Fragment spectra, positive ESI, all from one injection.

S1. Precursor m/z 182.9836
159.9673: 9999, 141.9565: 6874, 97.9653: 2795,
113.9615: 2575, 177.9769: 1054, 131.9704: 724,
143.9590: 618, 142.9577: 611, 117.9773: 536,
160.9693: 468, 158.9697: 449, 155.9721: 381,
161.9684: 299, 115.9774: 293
Likely inorganic or metal-containing ion. Confidence 0.80. Retention time: 14.8 min.

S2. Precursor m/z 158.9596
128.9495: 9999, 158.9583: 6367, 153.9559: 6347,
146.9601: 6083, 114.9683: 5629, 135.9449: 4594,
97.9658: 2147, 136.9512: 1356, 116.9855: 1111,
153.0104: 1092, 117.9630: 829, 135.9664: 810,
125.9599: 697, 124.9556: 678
Likely inorganic or metal-containing ion. Confidence 0.80. Retention time: 14.8 min.

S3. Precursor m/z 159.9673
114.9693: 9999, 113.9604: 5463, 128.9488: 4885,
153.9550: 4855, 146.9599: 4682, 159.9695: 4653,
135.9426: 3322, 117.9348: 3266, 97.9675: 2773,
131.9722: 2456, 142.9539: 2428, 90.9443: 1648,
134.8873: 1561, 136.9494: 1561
Likely inorganic or metal-containing ion. Confidence 0.80. Retention time: 14.9 min.

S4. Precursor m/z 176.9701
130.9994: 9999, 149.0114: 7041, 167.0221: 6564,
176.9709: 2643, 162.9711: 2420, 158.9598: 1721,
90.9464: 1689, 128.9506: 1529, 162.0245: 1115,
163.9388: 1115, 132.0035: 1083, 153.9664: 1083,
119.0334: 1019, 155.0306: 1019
Tentative composition CH7O6P2+. Some main peaks are unassigned, so the spectrum may be mixed. Retention time: 14.9 min.

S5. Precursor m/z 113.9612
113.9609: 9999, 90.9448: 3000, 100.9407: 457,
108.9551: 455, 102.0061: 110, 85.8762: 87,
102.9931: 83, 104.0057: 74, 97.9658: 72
Likely inorganic or metal-containing ion. Confidence 0.80. Retention time: 14.9 min.

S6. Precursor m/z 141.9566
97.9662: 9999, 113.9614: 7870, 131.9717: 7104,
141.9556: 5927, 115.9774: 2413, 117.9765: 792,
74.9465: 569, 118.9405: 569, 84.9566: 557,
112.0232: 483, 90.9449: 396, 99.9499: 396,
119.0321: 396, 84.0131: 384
Likely inorganic or metal-containing ion. Confidence 0.80. Retention time: 14.9 min.

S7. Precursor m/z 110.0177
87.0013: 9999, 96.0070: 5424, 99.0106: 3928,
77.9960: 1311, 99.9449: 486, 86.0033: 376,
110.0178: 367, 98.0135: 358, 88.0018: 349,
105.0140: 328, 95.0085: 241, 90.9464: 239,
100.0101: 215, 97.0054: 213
Reads as magnesium adduct ion (MgC2H7O2Na+). Confidence 0.81. Retention time: 14.9 min.

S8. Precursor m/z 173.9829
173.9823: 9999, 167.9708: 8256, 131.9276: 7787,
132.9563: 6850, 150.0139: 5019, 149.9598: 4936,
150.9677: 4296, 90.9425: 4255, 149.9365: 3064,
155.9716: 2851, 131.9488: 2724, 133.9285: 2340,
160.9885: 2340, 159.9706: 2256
Likely inorganic or metal-containing ion. A better scan would help confirm this. Confidence 0.72. Retention time: 14.9 min.

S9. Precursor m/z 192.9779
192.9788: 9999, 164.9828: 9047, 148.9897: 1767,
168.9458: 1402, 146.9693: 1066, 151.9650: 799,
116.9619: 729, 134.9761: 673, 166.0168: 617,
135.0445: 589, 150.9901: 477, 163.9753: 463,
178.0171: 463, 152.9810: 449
Likely inorganic or metal-containing ion. A better scan would help confirm this. Confidence 0.64. Retention time: 14.9 min.

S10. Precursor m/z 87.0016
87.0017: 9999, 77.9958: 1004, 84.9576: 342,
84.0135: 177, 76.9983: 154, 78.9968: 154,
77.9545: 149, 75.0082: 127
Likely inorganic or metal-containing ion. A better scan would help confirm this. Confidence 0.74. Retention time: 14.9 min.

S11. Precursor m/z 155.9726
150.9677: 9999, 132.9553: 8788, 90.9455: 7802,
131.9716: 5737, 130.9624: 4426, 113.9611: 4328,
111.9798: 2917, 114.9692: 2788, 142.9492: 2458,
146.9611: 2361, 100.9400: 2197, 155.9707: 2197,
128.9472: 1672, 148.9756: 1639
Likely inorganic or metal-containing ion. Confidence 0.80. Retention time: 14.9 min.

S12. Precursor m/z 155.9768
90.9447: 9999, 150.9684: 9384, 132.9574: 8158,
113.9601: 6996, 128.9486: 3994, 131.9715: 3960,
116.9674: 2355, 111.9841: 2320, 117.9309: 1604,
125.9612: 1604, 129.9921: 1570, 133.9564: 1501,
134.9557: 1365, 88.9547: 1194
Likely inorganic or metal-containing ion. A better scan would help confirm this. Confidence 0.68. Retention time: 15.0 min.

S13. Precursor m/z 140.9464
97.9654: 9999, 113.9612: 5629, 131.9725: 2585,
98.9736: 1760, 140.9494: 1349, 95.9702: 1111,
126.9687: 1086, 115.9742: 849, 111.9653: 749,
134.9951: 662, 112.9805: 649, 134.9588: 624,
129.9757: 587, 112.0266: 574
Likely inorganic or metal-containing ion. A better scan would help confirm this. Confidence 0.78. Retention time: 15.0 min.

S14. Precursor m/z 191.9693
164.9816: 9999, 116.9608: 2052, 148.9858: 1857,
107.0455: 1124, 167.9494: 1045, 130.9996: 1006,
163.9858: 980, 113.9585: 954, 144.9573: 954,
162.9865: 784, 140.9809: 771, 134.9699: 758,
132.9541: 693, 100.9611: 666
Likely inorganic or metal-containing ion. A better scan would help confirm this. Confidence 0.78. Retention time: 15.0 min.

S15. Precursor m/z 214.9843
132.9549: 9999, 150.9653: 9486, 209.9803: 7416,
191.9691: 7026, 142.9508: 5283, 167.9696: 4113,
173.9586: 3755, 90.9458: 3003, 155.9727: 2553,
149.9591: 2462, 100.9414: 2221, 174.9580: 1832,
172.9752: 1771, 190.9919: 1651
Likely inorganic or metal-containing ion. Confidence 0.80. Retention time: 15.0 min.

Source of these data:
Organism or sample type: Mus musculus
Acquired on: maXis
Treatment: high-fat diet
Extract: ethanol-water (9:1)
Material: feces
Genotype: Iga knockout
Strain: C57Bl/6
Health: NASH, HCC, no IgA
Time: 11 months
Antibiotics: none
Method: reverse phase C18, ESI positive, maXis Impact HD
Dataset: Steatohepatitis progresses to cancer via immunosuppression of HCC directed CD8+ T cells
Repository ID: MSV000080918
